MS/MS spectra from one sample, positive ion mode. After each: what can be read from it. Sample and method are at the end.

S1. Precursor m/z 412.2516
{"peakList": [[79.0538, 2], [81.0695, 2], [83.0851, 4, "C6H11+"], [87.0436, 3], [89.0592, 3], [93.0693, 2], [95.0487, 2], [95.0848, 3], [97.0641, 2], [99.0433, 2], [101.0589, 3], [102.0543, 2], [103.0747, 2], [105.0693, 2], [107.0848, 2], [109.0641, 2], [109.1007, 2], [111.0799, 3], [115.0750, 3], [117.0538, 19, "C5H9O3+"], [119.0848, 1], [123.0796, 2], [133.0849, 2], [133.1003, 2], [135.0797, 2], [145.0999, 2], [157.0852, 2], [159.0643, 11, "C7H11O4+"], [183.1013, 3], [201.1108, 100, "C10H17O4+"], [245.1366, 11], [289.1637, 5], [333.1911, 1], [377.2144, 13, "C18H33O8+"], [394.2130, 6], [394.2783, 3]]}
Annotation: Ion C18H38NO9+, likely [M+NH4]+ of C18H34O9; structure open. Retention time: 333 s.
Ranked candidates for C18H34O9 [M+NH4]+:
- O=C(O)CCCCCCC(=O)OCCOCCOCCOCCOCCO (in silico) 0.20
- something else 0.80

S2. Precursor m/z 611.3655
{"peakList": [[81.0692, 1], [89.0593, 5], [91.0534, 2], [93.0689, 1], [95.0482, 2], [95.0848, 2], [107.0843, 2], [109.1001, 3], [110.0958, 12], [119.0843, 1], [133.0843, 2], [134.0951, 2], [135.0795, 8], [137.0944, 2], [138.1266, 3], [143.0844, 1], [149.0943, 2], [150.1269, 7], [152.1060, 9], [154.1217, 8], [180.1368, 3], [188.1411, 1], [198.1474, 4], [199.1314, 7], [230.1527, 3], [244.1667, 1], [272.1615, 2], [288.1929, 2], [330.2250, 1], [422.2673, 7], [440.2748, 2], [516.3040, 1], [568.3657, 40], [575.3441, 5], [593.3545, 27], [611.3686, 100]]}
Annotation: Precursor loses H2O to 593.3545, 2 H2O to 575.3441. Low-mass fragments fit 154.1217 C9H16NO+, 152.1060 C9H14NO+, 150.1269 C10H16N+, 138.1266 C9H16N+, 135.0795 C9H11O+, 110.0958 C7H12N+, 109.1001 C8H13+, 91.0534 C7H7+, 89.0593 C4H9O2+. Retention time: 333 s.

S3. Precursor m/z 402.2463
{"peakList": [[79.0538, 3], [81.0694, 4], [85.0643, 5, "C5H9O+"], [87.0436, 100, "C4H7O2+"], [89.0591, 26, "C4H9O2+"], [91.0538, 3], [93.0692, 6, "C7H9+"], [95.0486, 4], [95.0848, 3], [99.0435, 3], [105.0691, 3], [107.0846, 5, "C8H11+"], [109.0639, 5, "C7H9O+"], [109.1004, 4, "C8H13+"], [119.0846, 4], [121.0640, 16, "C8H9O+"], [131.0848, 3], [133.0851, 16, "C6H13O3+"], [135.0795, 7, "C9H11O+"], [137.0588, 3], [137.0951, 3], [147.0793, 3], [149.0952, 3], [151.0743, 3], [163.0743, 44, "C10H11O2+"], [165.0901, 9, "C10H13O2+"], [204.1731, 4], [207.1001, 20, "C12H15O3+"], [209.1148, 3], [225.1104, 4], [251.1263, 7], [295.1522, 3], [339.1783, 10, "C18H27O6+"], [356.2570, 3], [357.1887, 57, "C18H29O7+"], [384.2515, 13]]}
Annotation: Best ion formula, uncertain: C20H36NO7+. Retention time: 335 s.

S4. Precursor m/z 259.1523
{"peakList": [[79.0539, 6, "C6H7+"], [81.0695, 4, "C6H9+"], [83.0488, 1], [83.0851, 6, "C6H11+"], [91.0537, 1], [93.0692, 4, "C7H9+"], [95.0846, 1], [97.1006, 20, "C7H13+"], [99.0434, 6, "C5H7O2+"], [105.0691, 1], [107.0848, 8, "C8H11+"], [109.1005, 3], [111.0795, 1], [117.0691, 2], [121.1001, 1], [125.0953, 19, "C8H13O+"], [135.0795, 4, "C9H11O+"], [143.0849, 1], [153.0904, 2], [171.1004, 1], [189.1107, 3], [194.9393, 1], [197.1158, 9, "C11H17O3+"], [215.1265, 88, "C11H19O4+"], [217.9554, 1], [259.1523, 100, "C13H23O5+ (precursor)"]]}
Annotation: [M+H]+ of C13H22O5; best candidate, uncertain: 1,4,7-trioxacyclohexadecane-8,16-dione, O=C1CCCCCCCC(=O)OCCOCCO1. Retention time: 337 s.
Ranked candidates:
- 1,4,7-trioxacyclohexadecane-8,16-dione, O=C1CCCCCCCC(=O)OCCOCCO1 as [M+H]+ 0.55
- 9-[2-(2-hydroxyethoxy)ethoxy]-9-oxononanoic acid, O=C(O)CCCCCCCC(=O)OCCOCCO as [M+H-H2O]+ 0.05
- bis(2-hydroxyethyl) nonanedioate, O=C(CCCCCCCC(=O)OCCO)OCCO as [M+H-H2O]+ 0.04
- something else 0.36

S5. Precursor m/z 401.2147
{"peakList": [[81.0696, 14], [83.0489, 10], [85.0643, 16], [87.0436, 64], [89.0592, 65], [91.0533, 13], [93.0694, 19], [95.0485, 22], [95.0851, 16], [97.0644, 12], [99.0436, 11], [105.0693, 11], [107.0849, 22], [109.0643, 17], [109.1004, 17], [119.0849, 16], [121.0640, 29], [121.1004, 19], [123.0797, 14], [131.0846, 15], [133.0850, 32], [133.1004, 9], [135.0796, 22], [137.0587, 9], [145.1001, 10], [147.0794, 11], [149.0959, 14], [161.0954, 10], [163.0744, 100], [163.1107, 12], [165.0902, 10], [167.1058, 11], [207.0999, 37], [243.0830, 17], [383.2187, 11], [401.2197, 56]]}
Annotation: Ranked ion formulas (unconfirmed): C20H33O8+ (score 0.86, explains 92%). If C20H33O8+: peaks explained: 207.0999 C12H15O3+, 167.1058 C10H15O2+, 165.0902 C10H13O2+, 163.1107 C11H15O+, 163.0744 C10H11O2+, 161.0954 C11H13O+, 149.0959 C10H13O+, 147.0794 C10H11O+, 145.1001 C11H13+, 137.0587 C8H9O2+, 135.0796 C9H11O+, 133.1004 C10H13+, 133.0850 C6H13O3+, 131.0846 C10H11+, 123.0797 C8H11O+, 121.1004 C9H13+, 121.0640 C8H9O+, 119.0849 C9H11+, 109.1004 C8H13+, 109.0643 C7H9O+, 107.0849 C8H11+, 105.0693 C8H9+, 99.0436 C5H7O2+, 97.0644 C6H9O+, 95.0851 C7H11+, 95.0485 C6H7O+, 93.0694 C7H9+, 91.0533 C7H7+, 89.0592 C4H9O2+, 87.0436 C4H7O2+, 85.0643 C5H9O+, 83.0489 C5H7O+, 81.0696 C6H9+. Retention time: 346 s.

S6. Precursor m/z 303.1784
{"peakList": [[79.0539, 5, "C6H7+"], [81.0695, 8, "C6H9+"], [83.0491, 3], [83.0851, 5, "C6H11+"], [89.0592, 3], [93.0693, 6, "C7H9+"], [95.0485, 5, "C6H7O+"], [95.0848, 5, "C7H11+"], [97.1006, 13, "C7H13+"], [99.0434, 25, "C5H7O2+"], [105.0694, 3], [107.0849, 11, "C8H11+"], [109.0641, 4, "C7H9O+"], [109.1005, 8, "C8H13+"], [119.0845, 4], [121.1006, 3], [123.0798, 3], [125.0953, 15, "C8H13O+"], [133.0999, 5, "C10H13+"], [135.0796, 7, "C9H11O+"], [145.1004, 3], [149.0953, 4], [151.0745, 3], [153.0903, 3], [157.1007, 3], [161.0951, 3], [169.0633, 5], [175.1102, 3], [189.1108, 4], [197.1158, 22, "C11H17O3+"], [215.1264, 100, "C11H19O4+"], [225.1261, 5], [243.1369, 4], [259.1523, 21, "C13H23O5+"], [285.1817, 5], [303.1785, 40, "C15H27O6+ (precursor)"]]}
Annotation: Ion C15H27O6+, likely [M+H]+ of C15H26O6; structure open. Retention time: 350 s.
Ranked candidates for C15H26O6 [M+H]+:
- O=C1CCCCCCCC(=O)OCCOCCOCCO1 (in silico) 0.17
- something else 0.83

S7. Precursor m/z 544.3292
{"peakList": [[83.0851, 7, "C6H11+"], [87.0435, 1], [89.0592, 15, "C4H9O2+"], [93.0692, 1], [95.0485, 1], [95.0850, 2], [99.0433, 3], [101.0592, 1], [109.1007, 2], [111.0797, 4, "C7H11O+"], [133.0851, 8, "C6H13O3+"], [157.0854, 2], [165.0898, 1], [175.0955, 2], [177.1116, 2], [183.1006, 6, "C10H15O3+"], [199.1308, 2], [201.1108, 100, "C10H17O4+"], [227.1273, 2], [245.1368, 21, "C12H21O5+"], [289.1626, 14, "C14H25O6+"], [333.1888, 7], [377.2143, 2], [421.2405, 2], [465.2659, 1], [509.2927, 8, "C24H45O11+"], [526.3123, 1], [544.3289, 5, "C24H50NO12+ (precursor)"]]}
Annotation: [M+NH4]+ of C24H46O12; best candidate, uncertain: O=C(CCCCCCC(=O)OCCOCCOCCOCCO)OCCOCCOCCOCCO. Likely class: Fatty Acyls. Retention time: 355 s.
Ranked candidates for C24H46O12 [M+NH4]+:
- O=C(CCCCCCC(=O)OCCOCCOCCOCCO)OCCOCCOCCOCCO 0.62
- something else 0.38

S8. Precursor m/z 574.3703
{"peakList": [[79.0539, 1, "C6H7+"], [81.0694, 1, "C6H9+"], [89.0591, 3], [93.0693, 1, "C7H9+"], [96.0804, 1, "C6H10N+"], [107.0850, 1, "C8H11+"], [120.0801, 1, "C8H10N+"], [121.1002, 1, "C9H13+"], [122.0957, 12, "C8H12N+"], [123.1034, 3], [133.0850, 2], [140.1061, 1, "C8H14NO+"], [169.1212, 2, "C10H17O2+"], [177.1112, 1], [187.1317, 11, "C10H19O3+"], [204.1741, 1, "C14H22N+"], [206.1889, 1, "C14H24N+"], [492.2909, 1, "C27H42NO7+"], [496.3377, 1, "C31H46NO4+"], [514.3490, 2, "C31H48NO5+"], [538.3499, 1, "C33H48NO5+"], [556.3635, 6], [574.3707, 100, "C33H52NO7+ (precursor)"]]}
Annotation: Best ion formula, uncertain: C33H52NO7+. This ion alone may not settle the call. Retention time: 365 s.

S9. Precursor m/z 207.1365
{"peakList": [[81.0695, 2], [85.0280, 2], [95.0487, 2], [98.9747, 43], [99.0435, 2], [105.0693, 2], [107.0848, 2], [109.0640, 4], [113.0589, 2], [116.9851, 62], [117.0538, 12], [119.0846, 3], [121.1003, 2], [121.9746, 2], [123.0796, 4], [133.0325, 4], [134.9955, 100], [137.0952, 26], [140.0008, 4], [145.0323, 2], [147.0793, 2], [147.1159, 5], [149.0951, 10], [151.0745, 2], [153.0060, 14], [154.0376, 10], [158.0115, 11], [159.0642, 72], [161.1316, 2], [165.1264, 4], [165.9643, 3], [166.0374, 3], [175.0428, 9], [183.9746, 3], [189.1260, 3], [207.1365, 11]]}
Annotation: Best ion formula, uncertain: C13H19O2+. Much of the strong signal is not assigned to this ion. Retention time: 376 s.

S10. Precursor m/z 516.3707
{"peakList": [[75.0438, 11, "C3H7O2+"], [81.0695, 5, "C6H9+"], [85.0646, 5, "C5H9O+"], [87.0435, 8, "C4H7O2+"], [89.0592, 88, "C4H9O2+"], [97.0642, 5, "C6H9O+"], [97.1005, 7, "C7H13+"], [99.0799, 6, "C6H11O+"], [101.0592, 17, "C5H9O2+"], [103.0748, 61, "C5H11O2+"], [107.0846, 6, "C8H11+"], [109.1006, 5, "C8H13+"], [115.0746, 16, "C6H11O2+"], [117.0903, 40, "C6H13O2+"], [125.0953, 9, "C8H13O+"], [133.0851, 48, "C6H13O3+"], [147.1007, 44, "C7H15O3+"], [161.1164, 17, "C8H17O3+"], [173.1165, 9, "C9H17O3+"], [175.1321, 14, "C9H19O3+"], [191.1269, 17, "C9H19O4+"], [205.1421, 10, "C10H21O4+"], [215.1266, 100, "C11H19O4+"], [216.1300, 76], [217.1320, 57], [219.1575, 5, "C11H23O4+"], [249.1684, 8, "C12H25O5+"], [259.1525, 10, "C13H23O5+"], [260.1562, 9], [261.1579, 10], [304.1808, 6], [305.1839, 10], [349.2113, 5], [472.3208, 8], [481.2875, 19], [499.3504, 9]]}
Annotation: Ion C24H54NO10+, likely [M+NH4]+ of C24H50O10; structure open. Likely class: Organooxygen compounds. Retention time: 382 s.

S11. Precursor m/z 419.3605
{"peakList": [[81.0695, 4], [84.0804, 40, "C5H10N+"], [85.0644, 1], [93.0695, 2], [95.0486, 2], [95.0850, 3], [99.0434, 2], [105.0693, 2], [107.0849, 3], [109.0643, 2], [109.1006, 3], [114.0907, 27, "C6H12NO+"], [119.0848, 3], [121.0640, 1], [121.1006, 2], [123.0793, 1], [125.1067, 2], [131.0846, 2], [131.1171, 10, "C6H15N2O+"], [133.1006, 2], [135.0798, 1], [135.1158, 1], [143.1171, 100, "C7H15N2O+"], [145.1003, 2], [147.1165, 2], [149.0950, 2], [151.0742, 2], [159.0643, 6], [161.0960, 1], [163.1111, 3], [167.1057, 1], [199.1796, 3], [275.1111, 2], [289.0570, 2], [401.2299, 2], [419.3612, 41, "C26H47N2O2+ (precursor)"]]}
Annotation: Ion C26H47N2O2+, likely [M+H]+ of C26H46N2O2; structure open. Retention time: 382 s.

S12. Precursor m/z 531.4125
{"peakList": [[81.0695, 4, "C6H9+"], [84.0804, 70, "C5H10N+"], [85.0643, 3, "C5H9O+"], [87.0434, 5, "C4H7O2+"], [89.0593, 6], [93.0694, 5, "C7H9+"], [95.0485, 5, "C6H7O+"], [95.0850, 4, "C7H11+"], [96.0801, 4, "C6H10N+"], [97.0643, 3, "C6H9O+"], [98.0959, 62, "C6H12N+"], [101.0591, 4, "C5H9O2+"], [103.0382, 3, "C4H7O3+"], [105.0693, 3, "C8H9+"], [107.0848, 5, "C8H11+"], [109.0640, 4, "C7H9O+"], [109.1005, 4, "C8H13+"], [113.1065, 4, "C6H13N2+"], [114.0907, 4, "C6H12NO+"], [117.0539, 8, "C5H9O3+"], [119.0846, 5, "C9H11+"], [121.1004, 4, "C9H13+"], [128.0698, 23, "C6H10NO2+"], [130.0854, 13, "C6H12NO2+"], [133.0850, 4], [133.1003, 4, "C10H13+"], [142.0855, 64, "C7H12NO2+"], [145.1002, 4, "C11H13+"], [147.0797, 3, "C10H11O+"], [147.1128, 4, "C6H15N2O2+"], [149.0953, 4, "C10H13O+"], [159.1119, 76, "C7H15N2O2+"], [161.0952, 4, "C11H13O+"], [167.1052, 3, "C10H15O2+"], [175.1107, 3, "C12H15O+"], [531.4119, 100, "C32H55N2O4+ (precursor)"]]}
Annotation: Best ion formula, uncertain: C32H55N2O4+. Retention time: 394 s.

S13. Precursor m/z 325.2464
{"peakList": [[81.0695, 20, "C6H9+"], [93.0693, 17, "C7H9+"], [95.0848, 17, "C7H11+"], [105.0692, 14, "C8H9+"], [107.0847, 14, "C8H11+"], [109.1004, 11, "C8H13+"], [119.0847, 14, "C9H11+"], [121.1003, 22, "C9H13+"], [131.0846, 16, "C10H11+"], [133.1002, 25, "C10H13+"], [135.1158, 22, "C10H15+"], [145.1001, 19, "C11H13+"], [147.1158, 30, "C11H15+"], [149.1315, 12, "C11H17+"], [157.1001, 10, "C12H13+"], [159.1158, 14, "C12H15+"], [161.0950, 25, "C11H13O+"], [163.1106, 13, "C11H15O+"], [171.1156, 21, "C13H15+"], [175.1105, 29, "C12H15O+"], [178.1213, 12, "C11H16NO+"], [189.1259, 16], [193.1209, 10, "C12H17O2+"], [207.1365, 11, "C13H19O2+"], [213.1622, 14, "C16H21+"], [227.1779, 21, "C17H23+"], [237.1623, 26], [245.1883, 15, "C17H25O+"], [255.1726, 61], [262.2149, 16, "C17H28NO+"], [272.1990, 45, "C18H26NO+"], [273.1830, 100], [290.2094, 75, "C18H28NO2+"], [291.1933, 29], [308.2200, 17, "C18H30NO3+"], [325.2465, 45, "C18H33N2O3+ (precursor)"]]}
Annotation: Best ion formula, uncertain: C18H33N2O3+. This spectrum alone may not be enough to confirm it. Retention time: 400 s.

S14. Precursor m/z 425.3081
{"peakList": [[81.0694, 5, "C6H9+"], [83.0487, 3], [85.0643, 3], [93.0693, 4, "C7H9+"], [95.0485, 5, "C6H7O+"], [95.0849, 4, "C7H11+"], [97.0643, 4], [99.0798, 6, "C6H11O+"], [101.0956, 4], [105.0692, 4], [107.0849, 5, "C8H11+"], [109.0641, 4, "C7H9O+"], [109.1005, 5, "C8H13+"], [111.0798, 2], [115.0747, 8, "C6H11O2+"], [117.0903, 100, "C6H13O2+"], [119.0849, 4, "C9H11+"], [121.1004, 4, "C9H13+"], [123.0798, 3], [131.0845, 3], [133.1005, 4], [135.0796, 3], [143.0848, 3], [145.1006, 4, "C11H13+"], [147.0794, 3], [147.1160, 3], [149.0954, 3], [157.1004, 3], [159.1162, 3], [171.1160, 3], [173.0955, 2], [175.1318, 29, "C9H19O3+"], [187.1106, 3], [233.1730, 6, "C12H25O4+"], [379.1712, 10], [425.3040, 3, "C21H45O8+ (precursor)"]]}
Annotation: Likely PPG (7), CC(O)COC(C)COC(C)COC(C)COC(C)COC(C)COC(C)CO or a close isomer (C21H44O8, [M+H]+). Likely class: Organooxygen compounds. Retention time: 400 s.
Ranked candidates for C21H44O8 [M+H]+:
- PPG (7), CC(O)COC(C)COC(C)COC(C)COC(C)COC(C)COC(C)CO 0.33
- OCCCOCCCOCCCOCCCOCCCOCCCOCCCO 0.05
- CC(O)COCC(C)OCC(C)OCC(C)OCC(C)OCC(C)OCC(C)O 0.04
- something else 0.58

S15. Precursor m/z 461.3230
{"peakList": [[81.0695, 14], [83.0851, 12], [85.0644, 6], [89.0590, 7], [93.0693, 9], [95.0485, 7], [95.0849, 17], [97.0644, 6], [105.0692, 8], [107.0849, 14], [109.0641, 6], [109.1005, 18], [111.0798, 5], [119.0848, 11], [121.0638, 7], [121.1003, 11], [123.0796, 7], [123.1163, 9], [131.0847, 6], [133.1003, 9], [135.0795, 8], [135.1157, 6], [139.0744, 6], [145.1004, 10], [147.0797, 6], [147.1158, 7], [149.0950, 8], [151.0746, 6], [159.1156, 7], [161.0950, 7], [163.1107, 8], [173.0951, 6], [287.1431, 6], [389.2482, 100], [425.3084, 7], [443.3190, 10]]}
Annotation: Ion C28H45O5+, likely [M+H]+ of C28H44O5; structure open. Retention time: 406 s.

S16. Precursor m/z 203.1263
{"peakList": [[79.0538, 7, "C6H7+"], [81.0695, 5, "C6H9+"], [83.0487, 1], [83.0851, 19, "C6H11+"], [91.0536, 2], [93.0692, 7, "C7H9+"], [97.1005, 73, "C7H13+"], [107.0848, 28, "C8H11+"], [109.1004, 2], [111.0795, 3], [117.0690, 2], [119.0845, 1], [125.0952, 100, "C8H13O+"], [130.0452, 2], [133.0999, 1], [135.0794, 20, "C9H11O+"], [139.0505, 5], [143.1055, 2], [148.0558, 4], [153.0899, 16, "C9H13O2+"], [157.1212, 7, "C9H17O2+"], [161.0949, 1], [171.1003, 4, "C9H15O3+"], [185.1158, 1], [189.1107, 3], [203.1261, 35, "C10H19O4+ (precursor)"]]}
Annotation: [M+H]+ of C10H18O4; best candidate, uncertain: COC(=O)CCCCCCCC(=O)O. Retention time: 411 s.
Ranked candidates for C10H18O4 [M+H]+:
- COC(=O)CCCCCCCC(=O)O 0.66
- Sebacic acid, O=C(O)CCCCCCCCC(=O)O 0.09
- something else 0.25

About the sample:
Source given for the study: environmental samples
Acquired on: Q Exactive
Run details: material: sea spray aerosol; setting: BEAST 2018 mesocosm experiment; bloom: 3
Dataset: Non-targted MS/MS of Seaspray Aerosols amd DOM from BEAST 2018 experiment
Tags: DOM, Seaspray, Aerosol
MassIVE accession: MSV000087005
